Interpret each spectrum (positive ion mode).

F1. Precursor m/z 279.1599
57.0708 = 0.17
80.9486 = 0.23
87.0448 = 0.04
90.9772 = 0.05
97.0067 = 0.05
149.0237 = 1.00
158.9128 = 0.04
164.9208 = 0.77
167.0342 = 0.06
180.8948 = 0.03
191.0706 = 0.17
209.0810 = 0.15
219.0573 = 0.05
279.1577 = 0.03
Best ion formula, uncertain: C16H23O4+. Class: Benzene and substituted derivatives. A better scan would help confirm this. The spectrum may be mixed. RT 33.3 min. Collision energy 27.5.
Peak assignments: m/z 57.0708 C4H9+; m/z 87.0448 C4H7O2+ (C12H16O2 lost); m/z 149.0237 C8H5O3+ (C8H18O lost); m/z 167.0342 C8H7O4+ (C8H16 lost); m/z 191.0706 C11H11O3+ (C5H12O lost); m/z 209.0810 C11H13O4+ (C5H10 lost); m/z 279.1577 C16H23O4+ (precursor)
Ranked candidates for C16H22O4 [M+H]+: Diisobutyl phthalate, CC(C)COC(=O)c1ccccc1C(=O)OCC(C)C: 7%; O=C1CCC2(CC1)OOC1(O2)C2CC3CC(C2)CC1C3: 3%; other: 90%

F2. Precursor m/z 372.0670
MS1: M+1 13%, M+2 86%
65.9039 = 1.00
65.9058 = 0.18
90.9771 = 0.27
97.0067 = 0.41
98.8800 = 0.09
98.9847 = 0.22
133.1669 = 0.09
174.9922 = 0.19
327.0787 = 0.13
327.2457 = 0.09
Likely inorganic or metal-containing ion. A better scan would help confirm this. RT 33.3 min. Collision energy 27.5.

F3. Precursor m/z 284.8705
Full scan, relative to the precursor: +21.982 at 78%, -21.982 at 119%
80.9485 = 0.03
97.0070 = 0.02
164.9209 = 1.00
Likely inorganic or metal-containing ion. RT 33.3 min. Collision energy 27.5.

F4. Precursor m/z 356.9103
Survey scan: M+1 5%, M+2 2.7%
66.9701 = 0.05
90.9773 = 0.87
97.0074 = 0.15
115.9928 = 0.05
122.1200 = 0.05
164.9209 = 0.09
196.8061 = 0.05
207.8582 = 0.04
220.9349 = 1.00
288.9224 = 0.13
Likely inorganic or metal-containing ion. A better scan would help confirm this. RT 33.4 min. Collision energy 27.5.

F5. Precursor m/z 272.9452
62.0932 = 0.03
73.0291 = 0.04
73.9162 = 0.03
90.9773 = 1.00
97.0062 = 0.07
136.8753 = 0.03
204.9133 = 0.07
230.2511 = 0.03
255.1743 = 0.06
Likely inorganic or metal-containing ion. The spectrum may be mixed. RT 33.3 min. Collision energy 27.5.

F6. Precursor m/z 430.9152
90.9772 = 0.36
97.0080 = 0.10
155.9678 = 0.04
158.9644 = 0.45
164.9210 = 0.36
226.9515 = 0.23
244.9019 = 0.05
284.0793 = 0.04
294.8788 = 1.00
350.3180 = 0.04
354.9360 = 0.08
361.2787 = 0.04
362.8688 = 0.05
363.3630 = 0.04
Likely inorganic or metal-containing ion. The spectrum may be mixed. RT 33.3 min. Collision energy 27.5.

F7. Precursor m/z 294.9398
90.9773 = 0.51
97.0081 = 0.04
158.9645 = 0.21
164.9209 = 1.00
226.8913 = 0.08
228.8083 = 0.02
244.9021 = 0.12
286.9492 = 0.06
Likely inorganic or metal-containing ion. A better scan would help confirm this. The spectrum may be mixed. RT 33.2 min. Collision energy 27.5.

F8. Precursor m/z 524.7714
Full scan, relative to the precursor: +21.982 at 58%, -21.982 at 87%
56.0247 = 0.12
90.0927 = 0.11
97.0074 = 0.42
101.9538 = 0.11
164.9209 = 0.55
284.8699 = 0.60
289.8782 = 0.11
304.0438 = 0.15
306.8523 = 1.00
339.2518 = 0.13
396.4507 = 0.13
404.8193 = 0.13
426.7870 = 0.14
Likely inorganic or metal-containing ion. RT 33.3 min. Collision energy 27.5.

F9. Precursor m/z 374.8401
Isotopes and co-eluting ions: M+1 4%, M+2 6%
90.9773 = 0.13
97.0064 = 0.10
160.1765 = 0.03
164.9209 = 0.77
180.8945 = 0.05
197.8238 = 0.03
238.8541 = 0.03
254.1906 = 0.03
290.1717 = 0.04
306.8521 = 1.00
Likely inorganic or metal-containing ion. RT 33.3 min. Collision energy 27.5.

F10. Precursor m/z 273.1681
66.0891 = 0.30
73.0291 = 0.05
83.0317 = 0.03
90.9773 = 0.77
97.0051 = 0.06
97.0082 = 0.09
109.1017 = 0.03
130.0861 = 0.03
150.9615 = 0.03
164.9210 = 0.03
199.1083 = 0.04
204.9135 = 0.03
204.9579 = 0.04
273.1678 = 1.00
Likely inorganic or metal-containing ion. A better scan would help confirm this. The spectrum may be mixed. RT 33.2 min. Collision energy 27.5.

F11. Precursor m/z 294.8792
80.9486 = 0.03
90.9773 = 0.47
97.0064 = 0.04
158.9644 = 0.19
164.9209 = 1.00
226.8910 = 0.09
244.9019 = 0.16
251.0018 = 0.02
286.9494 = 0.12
Likely inorganic or metal-containing ion. The spectrum may be mixed. RT 33.3 min. Collision energy 27.5.

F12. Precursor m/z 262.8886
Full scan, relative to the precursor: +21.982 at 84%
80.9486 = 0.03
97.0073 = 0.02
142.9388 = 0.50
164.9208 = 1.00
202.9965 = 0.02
Likely inorganic or metal-containing ion. RT 33.3 min. Collision energy 27.5.

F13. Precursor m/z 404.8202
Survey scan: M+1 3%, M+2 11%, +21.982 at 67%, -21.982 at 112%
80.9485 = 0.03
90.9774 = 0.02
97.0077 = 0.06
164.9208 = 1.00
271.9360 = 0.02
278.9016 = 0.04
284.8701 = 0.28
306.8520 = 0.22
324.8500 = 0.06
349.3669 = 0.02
Likely inorganic or metal-containing ion. RT 33.3 min. Collision energy 27.5.

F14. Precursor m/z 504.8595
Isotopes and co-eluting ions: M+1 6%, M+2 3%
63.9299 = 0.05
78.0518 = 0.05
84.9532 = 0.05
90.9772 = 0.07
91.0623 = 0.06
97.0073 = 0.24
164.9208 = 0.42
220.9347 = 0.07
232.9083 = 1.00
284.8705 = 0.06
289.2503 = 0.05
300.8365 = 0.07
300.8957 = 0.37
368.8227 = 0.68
Likely inorganic or metal-containing ion. RT 33.2 min. Collision energy 27.5.

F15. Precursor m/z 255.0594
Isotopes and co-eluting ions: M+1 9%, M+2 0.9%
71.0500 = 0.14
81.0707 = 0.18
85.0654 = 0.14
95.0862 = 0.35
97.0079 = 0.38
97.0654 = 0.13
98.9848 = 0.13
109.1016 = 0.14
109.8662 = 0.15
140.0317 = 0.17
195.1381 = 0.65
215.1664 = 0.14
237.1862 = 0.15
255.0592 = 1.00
No confident match or formula. RT 33.3 min. Collision energy 27.5.

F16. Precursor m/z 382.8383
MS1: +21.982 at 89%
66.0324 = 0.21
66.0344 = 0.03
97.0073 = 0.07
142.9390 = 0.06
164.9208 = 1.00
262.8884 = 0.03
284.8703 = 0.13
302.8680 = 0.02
Likely inorganic or metal-containing ion. RT 33.3 min. Collision energy 27.5.

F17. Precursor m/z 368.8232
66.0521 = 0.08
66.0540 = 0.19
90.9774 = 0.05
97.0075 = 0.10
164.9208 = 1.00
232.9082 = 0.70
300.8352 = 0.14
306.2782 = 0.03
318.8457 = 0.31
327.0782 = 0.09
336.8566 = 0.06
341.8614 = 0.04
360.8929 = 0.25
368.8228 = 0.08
Likely inorganic or metal-containing ion. The spectrum may be mixed. RT 33.4 min. Collision energy 27.5.

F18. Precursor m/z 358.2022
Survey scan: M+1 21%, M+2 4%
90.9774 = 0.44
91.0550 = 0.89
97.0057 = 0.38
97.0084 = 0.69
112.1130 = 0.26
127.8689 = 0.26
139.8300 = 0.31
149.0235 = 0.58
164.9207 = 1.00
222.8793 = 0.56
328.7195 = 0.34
Best ion formula, uncertain: C21H28NO4+. Much of the strong signal is not assigned to this ion. RT 33.3 min. Collision energy 27.5.

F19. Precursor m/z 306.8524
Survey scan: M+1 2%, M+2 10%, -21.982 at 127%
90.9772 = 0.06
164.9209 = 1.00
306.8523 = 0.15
Likely inorganic or metal-containing ion. RT 33.3 min. Collision energy 27.5.

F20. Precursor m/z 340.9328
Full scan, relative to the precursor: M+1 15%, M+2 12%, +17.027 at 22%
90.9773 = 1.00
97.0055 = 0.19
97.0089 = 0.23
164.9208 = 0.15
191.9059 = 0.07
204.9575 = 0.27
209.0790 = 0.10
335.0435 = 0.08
Likely inorganic or metal-containing ion. RT 33.3 min. Collision energy 27.5.

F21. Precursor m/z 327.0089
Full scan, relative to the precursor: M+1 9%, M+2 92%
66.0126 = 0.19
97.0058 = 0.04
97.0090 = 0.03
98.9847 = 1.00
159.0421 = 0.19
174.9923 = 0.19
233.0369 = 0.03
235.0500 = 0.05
Best ion formula, uncertain: C9H19Cl3O4P+. RT 33.4 min. Collision energy 27.5.

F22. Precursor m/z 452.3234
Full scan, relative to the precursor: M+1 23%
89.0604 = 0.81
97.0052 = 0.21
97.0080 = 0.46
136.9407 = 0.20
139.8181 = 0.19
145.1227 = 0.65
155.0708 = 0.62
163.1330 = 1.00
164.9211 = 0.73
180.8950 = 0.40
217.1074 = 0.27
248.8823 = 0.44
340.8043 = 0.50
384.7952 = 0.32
[M+NH4]+ of C22H42O8; best candidate, uncertain: Bis[2-(2-butoxyethoxy)ethyl] hexandioate, CCCCOCCOCCOC(=O)CCCCC(=O)OCCOCCOCCCC. Much of the strong signal is not assigned to this ion. RT 33.2 min. Collision energy 27.5.

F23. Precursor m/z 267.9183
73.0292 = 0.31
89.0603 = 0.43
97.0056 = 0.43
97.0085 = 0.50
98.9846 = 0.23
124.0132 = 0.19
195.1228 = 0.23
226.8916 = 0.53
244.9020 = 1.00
Likely inorganic or metal-containing ion. The spectrum may be mixed. RT 33.3 min. Collision energy 27.5.

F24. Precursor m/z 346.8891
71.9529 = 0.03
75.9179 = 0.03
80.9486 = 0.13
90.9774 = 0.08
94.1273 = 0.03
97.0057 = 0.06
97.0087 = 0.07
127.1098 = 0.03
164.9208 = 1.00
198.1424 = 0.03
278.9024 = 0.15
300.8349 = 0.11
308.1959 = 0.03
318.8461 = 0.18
Likely inorganic or metal-containing ion. The spectrum may be mixed. RT 33.3 min. Collision energy 27.5.

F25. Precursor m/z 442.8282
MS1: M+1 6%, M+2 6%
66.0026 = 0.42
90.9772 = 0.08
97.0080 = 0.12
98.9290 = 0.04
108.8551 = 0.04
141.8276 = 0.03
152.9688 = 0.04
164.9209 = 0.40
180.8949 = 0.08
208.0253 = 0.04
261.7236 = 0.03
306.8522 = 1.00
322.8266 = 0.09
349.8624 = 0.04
Likely inorganic or metal-containing ion. RT 33.3 min. Collision energy 27.5.

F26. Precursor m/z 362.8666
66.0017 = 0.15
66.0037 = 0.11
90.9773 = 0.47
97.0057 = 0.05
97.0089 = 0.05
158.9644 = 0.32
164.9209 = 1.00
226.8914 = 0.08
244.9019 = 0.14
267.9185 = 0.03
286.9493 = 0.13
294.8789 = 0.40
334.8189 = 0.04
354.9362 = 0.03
Likely inorganic or metal-containing ion. The spectrum may be mixed. RT 33.3 min. Collision energy 27.5.

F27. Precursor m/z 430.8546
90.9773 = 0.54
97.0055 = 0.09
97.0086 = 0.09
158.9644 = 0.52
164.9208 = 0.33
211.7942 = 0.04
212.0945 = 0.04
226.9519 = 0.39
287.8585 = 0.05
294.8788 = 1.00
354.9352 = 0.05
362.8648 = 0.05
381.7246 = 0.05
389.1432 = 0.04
Likely inorganic or metal-containing ion. The spectrum may be mixed. RT 33.3 min. Collision energy 27.5.

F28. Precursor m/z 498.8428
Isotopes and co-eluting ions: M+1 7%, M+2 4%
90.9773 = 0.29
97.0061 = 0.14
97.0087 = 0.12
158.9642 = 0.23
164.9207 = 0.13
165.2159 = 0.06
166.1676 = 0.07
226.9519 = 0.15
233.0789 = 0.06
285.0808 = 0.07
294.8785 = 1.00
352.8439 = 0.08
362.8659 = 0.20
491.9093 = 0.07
Likely inorganic or metal-containing ion. RT 33.3 min. Collision energy 27.5.

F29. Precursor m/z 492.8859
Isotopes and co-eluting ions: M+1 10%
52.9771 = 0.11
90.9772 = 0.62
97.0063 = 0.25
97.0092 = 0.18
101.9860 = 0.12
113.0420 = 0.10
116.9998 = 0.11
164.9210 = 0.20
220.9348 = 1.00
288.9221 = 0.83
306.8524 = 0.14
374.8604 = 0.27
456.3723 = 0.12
Likely inorganic or metal-containing ion. RT 33.3 min. Collision energy 27.5.

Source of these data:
Species: Homo sapiens
Instrument: Thermo Q Exactive Orbitrap
Preparation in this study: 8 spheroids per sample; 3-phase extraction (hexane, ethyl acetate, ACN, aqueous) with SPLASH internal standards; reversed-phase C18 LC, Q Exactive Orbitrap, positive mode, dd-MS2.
Run details: material: Adipocyte spheroids; extract: ACN phase; time: day 0; method: ACN phase; reversed phase C18; positive mode; treatment: adipogenic differentiation cocktail; strain: TERT-hWA
Study: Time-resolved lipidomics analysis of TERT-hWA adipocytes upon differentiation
